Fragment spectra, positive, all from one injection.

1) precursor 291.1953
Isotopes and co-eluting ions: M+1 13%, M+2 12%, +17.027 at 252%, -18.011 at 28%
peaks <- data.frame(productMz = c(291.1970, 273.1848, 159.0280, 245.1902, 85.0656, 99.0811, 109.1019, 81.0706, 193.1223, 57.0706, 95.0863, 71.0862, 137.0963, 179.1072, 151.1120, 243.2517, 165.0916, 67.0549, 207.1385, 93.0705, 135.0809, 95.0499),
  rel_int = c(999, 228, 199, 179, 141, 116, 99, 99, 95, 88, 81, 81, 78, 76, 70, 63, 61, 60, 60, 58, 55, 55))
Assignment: Mass differences fit H2O to 273.1848, CH2O2 to 245.1902. Peaks explained: 273.1848 C18H25O2+, 245.1902 C17H25O+. Ion formula probably C18H27O3+. RT 1.4 min.

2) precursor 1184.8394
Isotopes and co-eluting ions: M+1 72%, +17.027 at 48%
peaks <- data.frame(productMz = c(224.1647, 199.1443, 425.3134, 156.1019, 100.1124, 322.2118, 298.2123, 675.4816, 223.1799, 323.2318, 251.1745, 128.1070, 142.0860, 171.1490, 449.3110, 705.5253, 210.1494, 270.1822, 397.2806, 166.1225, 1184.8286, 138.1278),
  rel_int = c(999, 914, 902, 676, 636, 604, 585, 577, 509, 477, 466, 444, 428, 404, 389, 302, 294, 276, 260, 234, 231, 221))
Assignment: Fragment formulas: 224.1647 C13H22NO2+, 199.1443 C10H19N2O2+. [M+H]+ of C62H109N11O11; a weak lead is CC=CCC(C)C=C1C(=O)NC(CC)C(=O)N(C)CC(=O)N(C)C(CC(C)C)C(=O)NC(C(C)C)C(=O)N(C)C(CC(C)C)C(=O)NC(C)C(=O)NC(C)C(=O)N(C)C(CC(C)C)C(=O)N(C)C(CC(C)C)C(=O)N(C)C(C(C)C)C(=O)N1C or something close to it. RT 0.1 min.
Chance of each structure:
  CC=CCC(C)C=C1C(=O)NC(CC)C(=O)N(C)CC(=O)N(C)C(CC(C)C)C(=O)NC(C(C)C)C(=O)N(C)C(CC(C)C)C(=O)NC(C)C(=O)NC(C)C(=O)N(C)C(CC(C)C)C(=O)N(C)C(CC(C)C)C(=O)N(C)C(C(C)C)C(=O)N1C as [M+H]+ (0.21)
  CC=CCC(C)C1CC(C)C2C(=O)N(C)C1C(=O)NC(CC)C(=O)N(C)CC(=O)N(C)C(CC(C)C)C(=O)NC(C(C)C)C(=O)N(C)C(CC(C)C)C(=O)NC(C)C(=O)NC(C)C(=O)N(C)C(CC(C)C)C(=O)N(C)C(CC(C)C)C(=O)N2C as [M+H]+ (0.05)
  Isocyclosporin A, CC=CCC(C)C1OC(=O)C(C(C)C)N(C)C(=O)C(CC(C)C)N(C)C(=O)C(CC(C)C)N(C)C(=O)C(C)NC(=O)C(C)NC(=O)C(CC(C)C)N(C)C(=O)C(C(C)C)NC(=O)C(CC(C)C)N(C)C(=O)CN(C)C(=O)C(CC)NC(=O)C1NC as [M+H-H2O]+ (0.03)
  none of these (0.71)

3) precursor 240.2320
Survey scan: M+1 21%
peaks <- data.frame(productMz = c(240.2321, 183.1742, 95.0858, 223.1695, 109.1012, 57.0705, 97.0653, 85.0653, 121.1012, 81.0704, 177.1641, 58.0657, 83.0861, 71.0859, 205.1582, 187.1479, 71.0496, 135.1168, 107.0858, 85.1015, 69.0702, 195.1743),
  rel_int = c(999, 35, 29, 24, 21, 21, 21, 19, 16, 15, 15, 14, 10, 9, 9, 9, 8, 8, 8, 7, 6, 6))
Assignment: Mass differences fit C2H7N to 195.1743. Ion formula probably C15H30NO+. RT 1.4 min.

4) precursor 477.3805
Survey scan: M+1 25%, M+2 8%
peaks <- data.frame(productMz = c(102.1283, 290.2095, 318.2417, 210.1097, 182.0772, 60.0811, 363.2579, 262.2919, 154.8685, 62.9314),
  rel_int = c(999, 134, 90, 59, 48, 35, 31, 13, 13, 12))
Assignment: Fragments with one fitting formula: 102.1283 C6H16N+. Tentative formulas, best first: C27H49N4O3+ 0.09. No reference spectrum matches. RT 1.4 min.

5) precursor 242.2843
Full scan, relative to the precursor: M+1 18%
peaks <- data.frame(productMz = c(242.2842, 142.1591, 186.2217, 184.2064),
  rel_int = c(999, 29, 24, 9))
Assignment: Mass differences fit C4H8 to 186.2217. Main product ions: 186.2217 C12H28N+, 184.2064 C12H26N+, 142.1591 C9H20N+. [M]+ of C16H36N; probably Tetrabutylammonium, CCCC[N+](CCCC)(CCCC)CCCC or a near isomer. Likely class: Organonitrogen compounds. RT 0.6 min.
Chance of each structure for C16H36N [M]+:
  Tetrabutylammonium, CCCC[N+](CCCC)(CCCC)CCCC (0.48)
  none of these (0.52)

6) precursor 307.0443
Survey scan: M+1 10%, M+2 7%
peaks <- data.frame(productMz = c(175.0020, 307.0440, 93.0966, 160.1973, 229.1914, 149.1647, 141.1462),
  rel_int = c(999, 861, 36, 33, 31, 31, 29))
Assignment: Mass differences fit C5H8O4 to 175.0020. [M+K]+ of C10H12N4O5; a weak lead is Inosine, O=c1nc[nH]c2c1ncn2C1OC(CO)C(O)C1O or something close to it. RT 1.1 min.
Chance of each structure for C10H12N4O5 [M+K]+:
  Inosine, O=c1nc[nH]c2c1ncn2C1OC(CO)C(O)C1O (0.48)
  none of these (0.52)

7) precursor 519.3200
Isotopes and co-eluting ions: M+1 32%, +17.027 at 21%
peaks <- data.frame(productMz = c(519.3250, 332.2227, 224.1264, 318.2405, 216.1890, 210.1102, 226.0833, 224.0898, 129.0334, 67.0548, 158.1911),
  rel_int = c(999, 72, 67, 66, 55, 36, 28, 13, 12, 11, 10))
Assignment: Fragments with one fitting formula: 158.1911 C10H24N+, 67.0548 C5H7+. No confident formula. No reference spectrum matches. RT 1.3 min.

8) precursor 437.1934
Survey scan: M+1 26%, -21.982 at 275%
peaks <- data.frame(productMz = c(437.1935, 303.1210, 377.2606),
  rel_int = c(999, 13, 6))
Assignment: Ion formula probably C24H30NaO6+. This scan alone may not settle the call. RT 1.4 min.

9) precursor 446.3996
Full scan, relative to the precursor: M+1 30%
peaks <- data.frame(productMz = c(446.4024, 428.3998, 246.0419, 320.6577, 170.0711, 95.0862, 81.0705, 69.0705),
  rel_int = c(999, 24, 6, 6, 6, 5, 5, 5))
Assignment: Fragments with one fitting formula: 170.0711 C10H8N3+, 95.0862 C7H11+, 81.0705 C6H9+, 69.0705 C5H9+. No confident formula. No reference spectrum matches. RT 1.2 min.

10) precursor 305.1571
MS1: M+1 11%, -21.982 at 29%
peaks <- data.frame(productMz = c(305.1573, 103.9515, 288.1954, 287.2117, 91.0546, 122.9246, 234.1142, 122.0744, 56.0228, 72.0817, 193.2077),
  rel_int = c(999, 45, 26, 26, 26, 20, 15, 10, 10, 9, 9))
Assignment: Fragments with one fitting formula: 91.0546 C7H7+, 72.0817 C4H10N+. Commonly read as 91.0546 (benzyl or tropylium), though other structures fit. No confident formula. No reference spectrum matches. RT 1.2 min.

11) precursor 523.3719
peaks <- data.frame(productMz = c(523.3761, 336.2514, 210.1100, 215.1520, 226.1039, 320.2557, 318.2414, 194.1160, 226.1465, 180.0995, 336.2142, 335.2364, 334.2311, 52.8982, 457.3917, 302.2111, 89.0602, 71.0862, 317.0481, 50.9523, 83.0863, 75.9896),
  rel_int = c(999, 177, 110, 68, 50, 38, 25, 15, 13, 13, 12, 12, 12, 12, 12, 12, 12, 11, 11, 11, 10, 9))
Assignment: Ion formula probably C27H52N2NaO6+. Another ion of the same compound would help confirm this. The spectrum may be mixed. RT 1.3 min.

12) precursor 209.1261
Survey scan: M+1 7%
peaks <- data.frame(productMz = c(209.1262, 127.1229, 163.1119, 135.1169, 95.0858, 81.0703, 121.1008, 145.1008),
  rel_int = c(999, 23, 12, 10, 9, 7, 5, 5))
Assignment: Fragments with one fitting formula: 127.1229 C7H15N2+, 95.0858 C7H11+, 81.0703 C6H9+. No confident formula. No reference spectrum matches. RT 1.2 min.

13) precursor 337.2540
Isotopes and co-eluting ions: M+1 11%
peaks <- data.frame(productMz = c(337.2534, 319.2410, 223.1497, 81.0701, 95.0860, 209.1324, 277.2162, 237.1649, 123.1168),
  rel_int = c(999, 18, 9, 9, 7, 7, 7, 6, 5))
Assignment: Ion formula probably C24H33O+. This scan alone may not settle the call. RT 1.4 min.

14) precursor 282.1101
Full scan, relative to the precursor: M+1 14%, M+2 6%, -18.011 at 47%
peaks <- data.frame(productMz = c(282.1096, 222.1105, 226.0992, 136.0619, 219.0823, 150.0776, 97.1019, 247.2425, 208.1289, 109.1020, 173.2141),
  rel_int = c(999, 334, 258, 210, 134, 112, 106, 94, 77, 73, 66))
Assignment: Fragments with one fitting formula: 109.1020 C8H13+, 97.1019 C7H13+. No confident formula. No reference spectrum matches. RT 1.2 min.

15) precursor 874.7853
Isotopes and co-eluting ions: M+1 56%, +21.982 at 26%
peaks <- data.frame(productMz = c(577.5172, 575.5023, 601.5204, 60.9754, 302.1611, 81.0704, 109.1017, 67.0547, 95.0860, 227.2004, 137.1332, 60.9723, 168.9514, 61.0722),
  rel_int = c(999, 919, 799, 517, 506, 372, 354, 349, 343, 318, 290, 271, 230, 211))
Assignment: The ion is C55H104NO6+. Likely class: Glycerolipids. RT 0.6 min.

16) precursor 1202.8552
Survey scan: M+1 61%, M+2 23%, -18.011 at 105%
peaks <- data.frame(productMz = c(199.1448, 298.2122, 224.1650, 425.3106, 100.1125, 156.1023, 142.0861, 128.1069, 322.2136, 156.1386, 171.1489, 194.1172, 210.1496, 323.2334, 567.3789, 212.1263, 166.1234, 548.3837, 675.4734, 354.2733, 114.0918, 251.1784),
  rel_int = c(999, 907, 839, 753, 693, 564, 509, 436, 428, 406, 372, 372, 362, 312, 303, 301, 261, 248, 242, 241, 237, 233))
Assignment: C62H112N11O12+; most likely C62H111N11O12 as [M+H]+. No structure assigned. Likely class: Peptidomimetics. This scan alone may not settle the call. RT 0.3 min.

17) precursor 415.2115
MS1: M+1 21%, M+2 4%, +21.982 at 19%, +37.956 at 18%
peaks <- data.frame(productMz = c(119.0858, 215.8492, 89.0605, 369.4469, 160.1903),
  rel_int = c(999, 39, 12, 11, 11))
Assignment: Ion formula probably C24H31O6+. RT 0.7 min.
Chance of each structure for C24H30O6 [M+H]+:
  Dimethyldibenzylidene sorbitol, Cc1ccc(C2OC3COC(c4ccc(C)c(C)c4)OC3C(C(O)CO)O2)cc1C (0.24)
  CCc1ccc(C2OC3COC(c4ccc(CC)cc4)OC3C(C(O)CO)O2)cc1 (0.06)
  none of these (0.70)

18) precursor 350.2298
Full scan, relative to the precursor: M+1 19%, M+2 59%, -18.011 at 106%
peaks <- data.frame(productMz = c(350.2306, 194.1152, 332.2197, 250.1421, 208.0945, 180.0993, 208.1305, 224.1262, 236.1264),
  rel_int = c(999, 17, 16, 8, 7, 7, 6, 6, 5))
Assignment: Mass differences fit H2O to 332.2197. Ion formula probably C18H33NNaO4+. This scan alone may not settle the call. RT 1.4 min.

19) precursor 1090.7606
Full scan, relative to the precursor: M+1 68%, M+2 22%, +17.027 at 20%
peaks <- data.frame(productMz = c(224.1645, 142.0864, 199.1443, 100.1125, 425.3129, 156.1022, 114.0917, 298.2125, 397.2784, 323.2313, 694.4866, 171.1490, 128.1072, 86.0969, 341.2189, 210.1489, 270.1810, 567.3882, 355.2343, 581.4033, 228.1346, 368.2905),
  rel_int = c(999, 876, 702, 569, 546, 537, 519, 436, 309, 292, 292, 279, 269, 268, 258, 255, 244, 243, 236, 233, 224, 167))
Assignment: C55H100N11O11+; most likely C55H99N11O11 as [M+H]+. No structure assigned. RT 0.2 min.
Chance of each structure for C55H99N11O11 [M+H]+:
  CCC1NC(=O)CN(C)C(=O)C(C(C)C)N(C)C(=O)C(CC(C)C)N(C)C(=O)C(CC(C)C)N(C)C(=O)C(C)NC(=O)C(C)NC(=O)C(CC(C)C)N(C)C(=O)C(C(C)C)NC(=O)C(CC(C)C)N(C)C(=O)CN(C)C1=O (0.17)
  none of these (0.83)

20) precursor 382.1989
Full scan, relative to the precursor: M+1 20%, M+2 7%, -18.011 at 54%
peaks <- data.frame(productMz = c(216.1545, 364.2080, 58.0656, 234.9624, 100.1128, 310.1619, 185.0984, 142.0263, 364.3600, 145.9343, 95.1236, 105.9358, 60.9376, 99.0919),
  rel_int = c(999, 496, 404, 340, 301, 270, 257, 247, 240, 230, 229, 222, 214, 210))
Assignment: Fragments with one fitting formula: 100.1128 C6H14N+, 99.0919 C5H11N2+, 58.0656 C3H8N+. No confident formula. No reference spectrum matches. RT 1.2 min.

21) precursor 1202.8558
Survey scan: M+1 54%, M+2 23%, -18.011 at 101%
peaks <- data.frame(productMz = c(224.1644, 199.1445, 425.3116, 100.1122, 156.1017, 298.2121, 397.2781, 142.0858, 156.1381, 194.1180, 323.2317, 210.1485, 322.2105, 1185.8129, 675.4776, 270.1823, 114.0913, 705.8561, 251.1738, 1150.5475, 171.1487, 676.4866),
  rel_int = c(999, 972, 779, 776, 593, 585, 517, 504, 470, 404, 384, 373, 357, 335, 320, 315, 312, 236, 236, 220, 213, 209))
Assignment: C62H112N11O12+; most likely C62H111N11O12 as [M+H]+. No structure assigned. Likely class: Peptidomimetics. This scan alone may not settle the call. RT 0.9 min.

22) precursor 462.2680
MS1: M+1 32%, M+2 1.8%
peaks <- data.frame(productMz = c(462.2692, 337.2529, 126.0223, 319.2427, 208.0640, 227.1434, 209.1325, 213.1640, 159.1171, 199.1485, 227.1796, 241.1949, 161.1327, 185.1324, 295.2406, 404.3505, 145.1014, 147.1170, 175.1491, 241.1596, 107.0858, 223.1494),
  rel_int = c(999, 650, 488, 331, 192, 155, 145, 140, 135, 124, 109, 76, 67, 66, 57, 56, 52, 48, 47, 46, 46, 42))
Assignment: Ion formula probably C26H40NO4S+. RT 1.1 min.

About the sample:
Organism or sample type: Mus musculus
Instrument: Thermo Q Exactive HF-X Orbitrap
Study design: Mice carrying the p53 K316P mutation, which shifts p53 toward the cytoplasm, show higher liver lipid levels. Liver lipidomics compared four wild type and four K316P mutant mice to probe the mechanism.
Sample: method: reversed phase C18 lipidomics, positive/negative switching; material: liver; extract: water/methanol/MTBE liquid-liquid partition; genotype: p53 K316P mutant; strain: C57BL/6J
Title: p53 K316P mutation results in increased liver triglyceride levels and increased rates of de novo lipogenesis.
